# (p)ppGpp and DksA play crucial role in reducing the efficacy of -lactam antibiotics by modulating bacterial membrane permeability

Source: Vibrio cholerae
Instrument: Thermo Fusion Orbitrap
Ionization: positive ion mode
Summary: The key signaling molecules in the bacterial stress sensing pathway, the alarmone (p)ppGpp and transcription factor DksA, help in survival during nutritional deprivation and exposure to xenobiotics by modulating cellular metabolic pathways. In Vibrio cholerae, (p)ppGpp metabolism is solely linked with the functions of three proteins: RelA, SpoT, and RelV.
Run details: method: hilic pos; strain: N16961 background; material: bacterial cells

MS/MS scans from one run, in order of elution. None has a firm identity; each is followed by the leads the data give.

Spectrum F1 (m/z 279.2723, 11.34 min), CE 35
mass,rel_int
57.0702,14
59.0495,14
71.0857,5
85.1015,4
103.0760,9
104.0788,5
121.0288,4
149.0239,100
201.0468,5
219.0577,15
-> Ion formula C15H36NO3+; adduct and structure open. What was isolated is the M+1 isotope of that ion. The spectrum may be mixed.

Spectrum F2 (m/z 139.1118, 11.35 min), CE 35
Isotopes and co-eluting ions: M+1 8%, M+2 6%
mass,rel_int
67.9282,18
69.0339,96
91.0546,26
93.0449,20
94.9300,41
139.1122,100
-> [M+H]+ of C9H14O; a weak lead is Isophorone, CC1=CC(=O)CC(C)(C)C1 or something close to it. Estimated probability 0.53.
Candidates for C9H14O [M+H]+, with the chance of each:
  Isophorone, CC1=CC(=O)CC(C)(C)C1 48%
  2,3-dimethylhepta-1,5-dien-4-one, C=C(C)C(C)C(=O)C=CC 3%
  2-cyclopropylhex-5-en-3-one, C=CCC(=O)C(C)C1CC1 3%
  none of these 46%
Fragment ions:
  69.0339 C4H5O+ loss of C5H10
  91.0546 C7H7+ loss of C2H8O
  139.1122 precursor

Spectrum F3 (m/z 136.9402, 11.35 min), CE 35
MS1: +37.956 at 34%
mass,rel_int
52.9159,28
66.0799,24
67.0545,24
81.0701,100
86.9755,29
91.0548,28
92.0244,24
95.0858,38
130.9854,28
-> No confident match or formula.

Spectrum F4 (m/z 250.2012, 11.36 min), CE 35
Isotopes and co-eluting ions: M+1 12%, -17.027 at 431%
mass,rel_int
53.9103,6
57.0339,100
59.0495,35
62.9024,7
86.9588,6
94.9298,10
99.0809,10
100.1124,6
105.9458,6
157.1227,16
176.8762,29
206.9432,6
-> Ion formula probably C12H28NO4+. Estimated probability 0.67.
Candidates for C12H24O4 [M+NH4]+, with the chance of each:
  C=CCOCC(C)OCC(C)OCC(C)O 31%
  2-[2-(2-prop-2-enoxypropoxy)propoxy]propan-1-ol, C=CCOC(C)COC(C)COC(C)CO 5%
  none of these 64%
Fragment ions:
  57.0339 C3H5O+ loss of C9H23NO3
  59.0495 C3H7O+ loss of C9H21NO3
  99.0809 C6H11O+ loss of C6H17NO3
  157.1227 C9H17O2+ loss of C3H11NO2

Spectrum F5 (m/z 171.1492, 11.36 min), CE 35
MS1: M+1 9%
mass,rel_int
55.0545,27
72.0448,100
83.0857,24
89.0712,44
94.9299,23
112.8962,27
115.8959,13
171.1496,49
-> Tentatively 3-Cyclohexyl-1,1-dimethylurea, CN(C)C(=O)NC1CCCCC1 (C9H18N2O, [M+H]+). Estimated probability 0.60.
Candidates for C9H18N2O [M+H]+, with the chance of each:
  3-Cyclohexyl-1,1-dimethylurea, CN(C)C(=O)NC1CCCCC1 60%
  N,N,4,4,6-pentamethyl-5,6-dihydro-1,3-oxazin-2-amine, CC1CC(C)(C)N=C(N(C)C)O1 5%
  none of these 35%
Fragment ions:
  55.0545 C4H7+ loss of C5H12N2O
  72.0448 C3H6NO+ loss of C6H13N
  83.0857 C6H11+ loss of C3H8N2O
  89.0712 C3H9N2O+ loss of C6H10
  171.1496 precursor

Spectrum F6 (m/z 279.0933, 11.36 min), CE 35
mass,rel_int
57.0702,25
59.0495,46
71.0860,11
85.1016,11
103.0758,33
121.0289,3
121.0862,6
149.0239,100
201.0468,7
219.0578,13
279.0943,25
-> Ion formula probably C18H16OP+. Some main peaks are unassigned, so the spectrum may be mixed. The spectrum may be mixed.

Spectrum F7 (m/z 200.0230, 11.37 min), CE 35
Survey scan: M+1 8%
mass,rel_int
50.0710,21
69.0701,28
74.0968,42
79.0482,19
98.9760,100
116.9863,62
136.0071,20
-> Reads as inorganic or metal-containing ion. Estimated probability 0.80.

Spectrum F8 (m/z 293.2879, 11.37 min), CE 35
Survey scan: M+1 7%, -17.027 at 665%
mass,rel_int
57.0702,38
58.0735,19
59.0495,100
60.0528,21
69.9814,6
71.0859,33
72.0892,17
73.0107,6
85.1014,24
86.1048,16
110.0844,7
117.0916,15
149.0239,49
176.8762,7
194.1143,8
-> Ion C16H38NO3+, likely [M+NH4]+ of C16H34O3; structure open. What was isolated is the M+1 isotope of that ion. Estimated probability 0.89.

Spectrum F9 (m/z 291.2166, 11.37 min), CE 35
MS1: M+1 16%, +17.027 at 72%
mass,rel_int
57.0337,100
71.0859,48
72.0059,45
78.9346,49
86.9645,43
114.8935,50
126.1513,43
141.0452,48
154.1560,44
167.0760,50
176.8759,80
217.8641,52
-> Ion formula probably C15H31O5+. Some main peaks are unassigned, so the spectrum may be mixed.

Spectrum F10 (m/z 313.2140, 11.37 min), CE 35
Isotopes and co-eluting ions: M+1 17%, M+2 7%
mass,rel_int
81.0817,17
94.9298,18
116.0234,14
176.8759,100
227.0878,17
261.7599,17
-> Ion formula C16H34KO3+; adduct and structure open. Another ion of the same compound would help confirm this. Some main peaks are unassigned, so the spectrum may be mixed.

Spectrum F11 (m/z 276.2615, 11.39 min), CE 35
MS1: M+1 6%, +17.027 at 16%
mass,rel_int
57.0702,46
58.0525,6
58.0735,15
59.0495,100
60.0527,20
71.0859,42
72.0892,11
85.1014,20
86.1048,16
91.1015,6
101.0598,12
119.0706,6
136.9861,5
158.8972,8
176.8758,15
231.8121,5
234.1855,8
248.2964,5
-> Ion C16H35O3+, likely [M+H]+ of C16H34O3; structure open. What was isolated is the M+1 isotope of that ion. Estimated probability 0.92.

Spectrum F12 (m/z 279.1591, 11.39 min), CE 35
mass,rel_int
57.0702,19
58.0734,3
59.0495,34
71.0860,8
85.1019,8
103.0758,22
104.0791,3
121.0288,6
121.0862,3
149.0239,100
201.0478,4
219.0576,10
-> Tentative formulas, best first: C16H23O4+ (score 0.93, explains 73%). The first would be C16H22O4 as [M+H]+. Under C16H23O4+: peaks explained: 149.0239 C8H5O3+, 121.0288 C7H5O2+, 103.0758 C5H11O2+, 85.1019 C6H13+, 71.0860 C5H11+, 59.0495 C3H7O+, 57.0702 C4H9+. The spectrum may be mixed.

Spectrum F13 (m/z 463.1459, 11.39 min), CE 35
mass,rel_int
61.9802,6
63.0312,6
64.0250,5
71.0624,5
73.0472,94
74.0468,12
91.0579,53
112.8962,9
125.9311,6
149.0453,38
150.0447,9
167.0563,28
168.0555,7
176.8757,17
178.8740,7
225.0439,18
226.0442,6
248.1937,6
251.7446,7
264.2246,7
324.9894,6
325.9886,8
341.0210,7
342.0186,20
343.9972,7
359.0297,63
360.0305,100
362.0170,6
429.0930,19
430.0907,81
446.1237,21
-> Reads as siloxane background ion. Estimated probability 0.95.

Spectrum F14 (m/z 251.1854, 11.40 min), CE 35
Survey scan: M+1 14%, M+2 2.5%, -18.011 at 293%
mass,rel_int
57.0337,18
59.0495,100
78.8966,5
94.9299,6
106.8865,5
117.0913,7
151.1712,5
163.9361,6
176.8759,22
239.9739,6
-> Ion C12H27O5+, likely [M+H]+ of C12H26O5; structure open. Likely class: Organooxygen compounds. This scan alone may not settle the call. Estimated probability 0.93.
Candidates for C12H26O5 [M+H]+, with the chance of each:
  Tetrapropylene glycol, CC(O)COC(C)COC(C)COC(C)CO 48%
  CC(O)COCC(C)OC(C)COCC(C)O 6%
  1-[2-[2-(2-hydroxypropoxy)propoxy]propoxy]propan-2-ol, CC(O)COCC(C)OCC(C)OCC(C)O 5%
  3-[3-[3-(3-hydroxypropoxy)propoxy]propoxy]propan-1-ol, OCCCOCCCOCCCOCCCO 3%
  none of these 38%
Fragment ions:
  57.0337 C3H5O+ loss of C9H22O4
  59.0495 C3H7O+ loss of C9H20O4
  117.0913 C6H13O2+ loss of C6H14O3

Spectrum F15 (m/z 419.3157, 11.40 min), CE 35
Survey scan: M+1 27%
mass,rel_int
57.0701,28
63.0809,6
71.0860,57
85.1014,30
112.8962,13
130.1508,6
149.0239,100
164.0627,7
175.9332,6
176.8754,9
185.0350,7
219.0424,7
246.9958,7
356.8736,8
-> Tentative formulas, best first: C26H43O4+ (score 0.80, explains 56%). The first would be C26H42O4 as [M+H]+. Under C26H43O4+: fragments: 149.0239 C8H5O3+, 85.1014 C6H13+, 71.0860 C5H11+, 57.0701 C4H9+.

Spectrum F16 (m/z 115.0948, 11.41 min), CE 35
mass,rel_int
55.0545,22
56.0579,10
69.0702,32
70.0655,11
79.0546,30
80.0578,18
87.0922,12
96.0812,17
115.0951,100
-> Tentatively Caprolactam, OC1=NCCCCC1 (C6H11NO, [M+H]+). What was isolated is the M+1 isotope of that ion. Estimated probability 0.68. The spectrum may be mixed.
